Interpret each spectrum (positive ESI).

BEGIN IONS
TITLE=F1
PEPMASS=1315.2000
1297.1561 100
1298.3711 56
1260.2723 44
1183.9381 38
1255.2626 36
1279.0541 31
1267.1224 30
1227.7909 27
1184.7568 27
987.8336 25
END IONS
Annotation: Tentative composition C90H156NO4+. This ion alone may not settle the call. It comes off at 28.6 min.

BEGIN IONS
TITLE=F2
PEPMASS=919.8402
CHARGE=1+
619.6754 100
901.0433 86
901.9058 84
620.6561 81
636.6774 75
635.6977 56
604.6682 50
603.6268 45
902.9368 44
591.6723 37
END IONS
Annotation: Composition C57H111N2O6+; not identified further. This ion alone may not settle the call. It comes off at 28.8 min.

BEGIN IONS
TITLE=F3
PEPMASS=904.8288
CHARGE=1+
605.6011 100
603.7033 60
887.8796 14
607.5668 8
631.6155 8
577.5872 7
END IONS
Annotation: Composition C57H110NO6+; not identified further. A better scan would help confirm this. It comes off at 28.9 min.

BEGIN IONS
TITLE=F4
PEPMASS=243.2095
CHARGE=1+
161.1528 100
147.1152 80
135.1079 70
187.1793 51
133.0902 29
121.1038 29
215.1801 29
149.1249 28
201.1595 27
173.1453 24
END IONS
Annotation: Composition C18H27+; not identified further. A better scan would help confirm this. Much of the strong signal is not assigned to this ion. It comes off at 28.6 min.

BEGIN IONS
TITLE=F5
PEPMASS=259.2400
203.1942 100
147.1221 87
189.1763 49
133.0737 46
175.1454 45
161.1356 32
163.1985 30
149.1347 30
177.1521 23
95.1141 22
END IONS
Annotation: Composition C19H31+; not identified further. A better scan would help confirm this. Much of the strong signal is not assigned to this ion. It comes off at 28.7 min.

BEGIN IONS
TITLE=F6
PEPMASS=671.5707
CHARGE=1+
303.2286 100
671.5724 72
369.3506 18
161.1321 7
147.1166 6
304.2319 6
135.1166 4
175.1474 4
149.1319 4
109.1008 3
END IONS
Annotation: A weak lead: CE 18:2, C45H76O2, [M+Na]+. (p = 0.57). It comes off at 28.5 min.
Assigned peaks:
- m/z 147.1166 C11H15+
- m/z 161.1321 C12H17+
- m/z 303.2286 C18H32NaO2+
- m/z 369.3506 C27H45+
- m/z 671.5724 precursor

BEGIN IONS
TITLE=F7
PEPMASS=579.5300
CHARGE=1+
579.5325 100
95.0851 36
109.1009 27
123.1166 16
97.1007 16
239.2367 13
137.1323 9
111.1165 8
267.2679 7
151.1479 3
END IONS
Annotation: Tentative composition C37H71O4+. It comes off at 28.8 min.
Assigned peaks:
- m/z 95.0851 C7H11+
- m/z 97.1007 C7H13+
- m/z 109.1009 C8H13+
- m/z 111.1165 C8H15+
- m/z 123.1166 C9H15+
- m/z 137.1323 C10H17+
- m/z 151.1479 C11H19+
- m/z 239.2367 C16H31O+
- m/z 267.2679 C18H35O+
- m/z 579.5325 precursor

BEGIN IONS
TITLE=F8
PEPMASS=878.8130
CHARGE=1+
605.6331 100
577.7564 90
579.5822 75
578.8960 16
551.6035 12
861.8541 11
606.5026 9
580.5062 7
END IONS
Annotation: Tentative composition C55H108NO6+. A better scan would help confirm this. It comes off at 28.7 min.

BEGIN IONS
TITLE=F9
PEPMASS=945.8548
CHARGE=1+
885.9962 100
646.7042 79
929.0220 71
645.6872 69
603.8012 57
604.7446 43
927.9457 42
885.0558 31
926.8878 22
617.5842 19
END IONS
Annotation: Tentative composition C59H113N2O6+. This ion alone may not settle the call. It comes off at 28.9 min.

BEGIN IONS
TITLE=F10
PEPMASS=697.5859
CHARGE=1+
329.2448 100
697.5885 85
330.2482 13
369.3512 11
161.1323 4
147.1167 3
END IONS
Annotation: Ion C47H78NaO2+, likely [M+Na]+ of C47H78O2; structure open. Likely class: Steroids and steroid derivatives. (p = 0.95). It comes off at 28.7 min.
Assigned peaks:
- m/z 161.1323 C12H17+
- m/z 329.2448 C20H34NaO2+
- m/z 369.3512 C27H45+
- m/z 697.5885 precursor

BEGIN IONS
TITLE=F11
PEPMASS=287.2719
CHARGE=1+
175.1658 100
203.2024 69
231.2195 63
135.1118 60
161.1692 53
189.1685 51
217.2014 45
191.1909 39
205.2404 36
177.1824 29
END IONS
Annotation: Composition C21H35+; not identified further. A better scan would help confirm this. Much of the strong signal is not assigned to this ion. It comes off at 28.6 min.

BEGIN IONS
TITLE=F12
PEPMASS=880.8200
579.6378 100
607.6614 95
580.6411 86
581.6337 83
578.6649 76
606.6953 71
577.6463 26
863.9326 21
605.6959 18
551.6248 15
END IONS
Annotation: Tentative composition C55H108NO6+. What was isolated is the M+2 isotope of that ion. It comes off at 28.9 min.

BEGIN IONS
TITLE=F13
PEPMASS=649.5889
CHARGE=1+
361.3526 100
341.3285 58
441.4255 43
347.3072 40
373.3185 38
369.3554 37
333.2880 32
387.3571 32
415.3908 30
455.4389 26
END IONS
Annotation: Tentative composition C45H77O2+. A better scan would help confirm this. Much of the strong signal is not assigned to this ion. It comes off at 28.6 min.

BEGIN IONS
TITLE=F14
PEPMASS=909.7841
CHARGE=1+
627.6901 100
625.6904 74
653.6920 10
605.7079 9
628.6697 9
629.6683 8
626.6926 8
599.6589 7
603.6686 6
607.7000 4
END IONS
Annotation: Composition C57H106NaO6+; not identified further. A better scan would help confirm this. It comes off at 28.9 min.

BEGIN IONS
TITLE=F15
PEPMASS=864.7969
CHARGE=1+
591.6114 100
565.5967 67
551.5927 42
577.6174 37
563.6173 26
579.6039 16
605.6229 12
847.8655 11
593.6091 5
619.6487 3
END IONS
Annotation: Composition C54H106NO6+; not identified further. A better scan would help confirm this. It comes off at 28.7 min.

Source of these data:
Sample origin: Homo sapiens
MS platform: LTQ Velos ETD
Study design: Plasma lipidomics (LC-MS/MS) of people in a rare undiagnosed disease network, their relatives and a reference population without known metabolic disease. The design supports comparing patient and family samples against reference individuals, with blanks and NIST plasma QCs monitoring data quality.
This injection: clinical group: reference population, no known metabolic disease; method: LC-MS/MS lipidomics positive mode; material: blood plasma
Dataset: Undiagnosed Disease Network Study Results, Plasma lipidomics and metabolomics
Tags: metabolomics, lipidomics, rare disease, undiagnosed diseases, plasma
